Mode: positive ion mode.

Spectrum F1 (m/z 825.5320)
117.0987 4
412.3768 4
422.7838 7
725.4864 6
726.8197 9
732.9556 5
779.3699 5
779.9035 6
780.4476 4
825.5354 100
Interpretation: Best ion formula, uncertain: C40H82KO14+. This ion alone may not settle the call. Retention time: 11.6 min.

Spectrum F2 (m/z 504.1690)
97.0286 21 C5H5O2+
127.0389 78 C6H7O3+
128.0475 4
145.0498 100 C6H9O4+
162.0786 5
163.0599 15 C6H11O5+
163.0687 7
229.0759 4
271.0807 6 C12H15O7+
307.1045 9
Interpretation: Best ion formula, uncertain: C21H30NO13+. Estimated probability 0.67. Retention time: 0.5 min.

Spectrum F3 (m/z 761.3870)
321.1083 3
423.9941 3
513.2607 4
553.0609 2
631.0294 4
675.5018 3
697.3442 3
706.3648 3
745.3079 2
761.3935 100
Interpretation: Best ion formula, uncertain: C32H66KO17+. This ion alone may not settle the call. Retention time: 4.9 min.

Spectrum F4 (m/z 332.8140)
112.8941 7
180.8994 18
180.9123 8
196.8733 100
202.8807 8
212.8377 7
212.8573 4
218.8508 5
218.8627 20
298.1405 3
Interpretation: Reads as inorganic or metal-containing ion. Estimated probability 0.65. Retention time: 0.4 min.

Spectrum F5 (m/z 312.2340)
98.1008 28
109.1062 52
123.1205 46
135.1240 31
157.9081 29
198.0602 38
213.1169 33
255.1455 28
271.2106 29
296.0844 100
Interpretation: Best ion formula, uncertain: C21H30NO+. Retention time: 9.2 min.

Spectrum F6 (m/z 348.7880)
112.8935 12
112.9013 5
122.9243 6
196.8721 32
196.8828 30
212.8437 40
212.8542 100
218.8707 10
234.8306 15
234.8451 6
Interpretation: Reads as inorganic or metal-containing ion. Estimated probability 0.65. Retention time: 0.4 min.

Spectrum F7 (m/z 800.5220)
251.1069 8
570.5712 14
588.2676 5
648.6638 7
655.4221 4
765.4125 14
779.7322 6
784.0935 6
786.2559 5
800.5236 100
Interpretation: Best ion formula, uncertain: C46H75NO8P+. Retention time: 5.0 min.

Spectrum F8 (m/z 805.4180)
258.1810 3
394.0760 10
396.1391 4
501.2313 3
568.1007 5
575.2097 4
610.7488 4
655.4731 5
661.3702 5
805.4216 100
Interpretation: Best ion formula, uncertain: C34H70KO18+. This ion alone may not settle the call. Retention time: 5.0 min.

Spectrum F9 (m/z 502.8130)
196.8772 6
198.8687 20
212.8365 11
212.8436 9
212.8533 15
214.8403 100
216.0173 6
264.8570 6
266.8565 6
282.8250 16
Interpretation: Reads as inorganic or metal-containing ion. Estimated probability 0.65. Retention time: 0.4 min.

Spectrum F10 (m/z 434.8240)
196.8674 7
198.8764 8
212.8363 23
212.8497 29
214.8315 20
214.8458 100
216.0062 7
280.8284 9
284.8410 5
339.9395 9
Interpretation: Reads as inorganic or metal-containing ion. Estimated probability 0.65. Retention time: 0.4 min.

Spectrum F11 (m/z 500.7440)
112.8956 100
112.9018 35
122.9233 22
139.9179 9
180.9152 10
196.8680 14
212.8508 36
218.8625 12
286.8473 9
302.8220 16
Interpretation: Reads as inorganic or metal-containing ion. Estimated probability 0.65. Retention time: 0.4 min.

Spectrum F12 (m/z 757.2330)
97.0277 16 C5H5O2+
127.0395 57 C6H7O3+
145.0483 53
163.0641 24
241.0763 16
253.0787 20
271.0807 40
289.0956 30
307.1051 100 C12H19O9+
415.1304 24
Interpretation: Best ion formula, uncertain: C35H42NaO17+. This ion alone may not settle the call. Estimated probability 0.78. Retention time: 2.0 min.

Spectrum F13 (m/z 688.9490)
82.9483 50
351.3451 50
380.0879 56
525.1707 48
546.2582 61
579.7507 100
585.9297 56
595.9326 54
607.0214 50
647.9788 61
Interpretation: Reads as inorganic or metal-containing ion. Estimated probability 0.65. Retention time: 6.1 min.

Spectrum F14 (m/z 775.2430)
127.0409 74
145.0485 50
163.0586 19 C6H11O5+
241.0692 12
253.0727 35 C12H13O6+
271.0849 35
272.0822 7
307.1016 100
469.1557 11
469.1914 8
Interpretation: Best ion formula, uncertain: C35H44NaO18+. This scan alone may not settle the call. Estimated probability 0.82. Retention time: 2.0 min.

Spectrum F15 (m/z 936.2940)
127.0361 24
127.0441 17
307.0988 30
451.1357 17
469.1608 41
630.2296 21
712.1773 25
812.1747 24 C30H38NO25+
864.7463 19
936.2815 100
Interpretation: Best ion formula, uncertain: C39H54NO25+. Estimated probability 0.58. Retention time: 2.3 min.

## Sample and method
Source given for the study: cover crops
Preparation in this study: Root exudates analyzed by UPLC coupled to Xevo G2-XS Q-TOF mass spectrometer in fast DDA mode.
Sample: material: root exudate
Title: CoverCrop RootExudates LCMS/MS DDA
